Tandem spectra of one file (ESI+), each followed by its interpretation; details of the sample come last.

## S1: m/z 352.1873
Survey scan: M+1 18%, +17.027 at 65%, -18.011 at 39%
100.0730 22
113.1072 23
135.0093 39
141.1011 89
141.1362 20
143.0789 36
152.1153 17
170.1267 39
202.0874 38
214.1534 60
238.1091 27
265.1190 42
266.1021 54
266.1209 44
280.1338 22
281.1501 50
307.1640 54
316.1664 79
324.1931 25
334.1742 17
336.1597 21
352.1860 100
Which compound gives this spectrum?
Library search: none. Tentative formulas, best first: C14H30N3O5S+, score 0.72. The first would be C14H29N3O5S as [M+H]+. If C14H30N3O5S+: main product ions: 324.1931 C13H30N3O4S+, 316.1664 C14H26N3O3S+, 281.1501 C11H25N2O4S+, 265.1190 C10H21N2O4S+, 238.1091 C9H20NO4S+, 214.1534 C10H20N3O2+, 202.0874 C9H16NO2S+, 170.1267 C8H16N3O+, 141.1011 C7H13N2O+, 135.0093 C4H7O3S+, 113.1072 C6H13N2+. Neutral losses: CO to 324.1931, 2 H2O to 316.1664. Eluted at 14.9 min. Energy setting: 26.

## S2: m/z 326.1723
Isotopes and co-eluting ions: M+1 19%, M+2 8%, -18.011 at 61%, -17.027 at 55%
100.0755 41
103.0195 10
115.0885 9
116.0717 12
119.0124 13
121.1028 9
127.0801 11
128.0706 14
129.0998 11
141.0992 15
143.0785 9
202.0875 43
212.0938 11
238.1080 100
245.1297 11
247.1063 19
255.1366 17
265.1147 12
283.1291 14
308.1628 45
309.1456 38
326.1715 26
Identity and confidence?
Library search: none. No confident formula. Neutral losses: NH3 to 309.1456, H2O to 308.1628. Eluted at 14.8 min. Energy setting: 24.

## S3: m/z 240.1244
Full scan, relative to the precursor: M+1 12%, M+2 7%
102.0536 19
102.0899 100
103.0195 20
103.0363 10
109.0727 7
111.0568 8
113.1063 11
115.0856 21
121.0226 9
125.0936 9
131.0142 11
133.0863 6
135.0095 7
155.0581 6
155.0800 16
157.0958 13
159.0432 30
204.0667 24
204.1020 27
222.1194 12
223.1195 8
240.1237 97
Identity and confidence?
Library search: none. No confident formula. Small ions: 113.1063 C6H13N2+. Eluted at 14.6 min. Energy setting: 17.

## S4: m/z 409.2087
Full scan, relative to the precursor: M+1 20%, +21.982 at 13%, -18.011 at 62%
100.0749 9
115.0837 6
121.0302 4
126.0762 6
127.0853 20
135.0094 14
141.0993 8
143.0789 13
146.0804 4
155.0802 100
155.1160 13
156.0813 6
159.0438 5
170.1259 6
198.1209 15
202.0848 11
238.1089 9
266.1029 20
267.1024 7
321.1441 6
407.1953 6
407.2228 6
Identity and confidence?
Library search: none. Tentative formulas, best first: C19H30ClN6O2+, score 0.90. The first would be C19H29ClN6O2 as [M+H]+. If C19H30ClN6O2+: assigned ions: 321.1441 C16H22ClN4O+, 266.1029 C13H17ClN3O+, 238.1089 C12H17ClN3+, 202.0848 C12H12NO2+, 155.1160 C8H15N2O+, 127.0853 C6H11N2O+, 100.0749 C5H10NO+. Eluted at 14.6 min. Energy setting: 30.

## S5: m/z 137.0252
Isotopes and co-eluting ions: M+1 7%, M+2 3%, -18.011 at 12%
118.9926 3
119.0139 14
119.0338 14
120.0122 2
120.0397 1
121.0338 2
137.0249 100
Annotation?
Best ion formula, uncertain: C4H9O3S+. A better scan would help confirm this. Eluted at 14.6 min. Energy setting: 8.5.

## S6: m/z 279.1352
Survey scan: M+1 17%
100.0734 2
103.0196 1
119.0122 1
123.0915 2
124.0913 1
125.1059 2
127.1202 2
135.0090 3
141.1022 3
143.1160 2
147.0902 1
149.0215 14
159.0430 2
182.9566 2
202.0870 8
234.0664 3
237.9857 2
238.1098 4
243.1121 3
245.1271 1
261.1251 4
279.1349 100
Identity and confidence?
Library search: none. No confident formula. Neutral losses: H2O to 261.1251. Small ions: 147.0902 C9H11N2+, 125.1059 C7H13N2+. Eluted at 14.8 min. Energy setting: 20.

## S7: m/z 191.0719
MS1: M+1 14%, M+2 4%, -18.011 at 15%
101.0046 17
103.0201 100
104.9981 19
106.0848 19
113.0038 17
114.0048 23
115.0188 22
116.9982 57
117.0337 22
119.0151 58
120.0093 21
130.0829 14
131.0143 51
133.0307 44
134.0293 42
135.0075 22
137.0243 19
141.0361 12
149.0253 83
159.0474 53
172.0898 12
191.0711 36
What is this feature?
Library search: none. No confident formula. Neutral losses: C3H6 to 149.0253. Eluted at 14.6 min. Energy setting: 13.

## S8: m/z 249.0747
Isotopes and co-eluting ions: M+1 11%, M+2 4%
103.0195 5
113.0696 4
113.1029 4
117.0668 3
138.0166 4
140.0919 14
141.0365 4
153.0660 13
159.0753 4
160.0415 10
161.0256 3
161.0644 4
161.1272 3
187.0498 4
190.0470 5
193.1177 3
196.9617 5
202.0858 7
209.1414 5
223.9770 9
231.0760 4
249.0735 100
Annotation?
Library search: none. No confident formula. Small ions: 159.0753 C6H11N2O3+, 140.0919 C5H10N5+, 113.0696 C5H9N2O+. Eluted at 14.6 min. Energy setting: 17.

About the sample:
Species: Homo sapiens
Mass spectrometer: Agilent 6550 QTOF
Method: HILIC positive mode
Material: follicular fluid
This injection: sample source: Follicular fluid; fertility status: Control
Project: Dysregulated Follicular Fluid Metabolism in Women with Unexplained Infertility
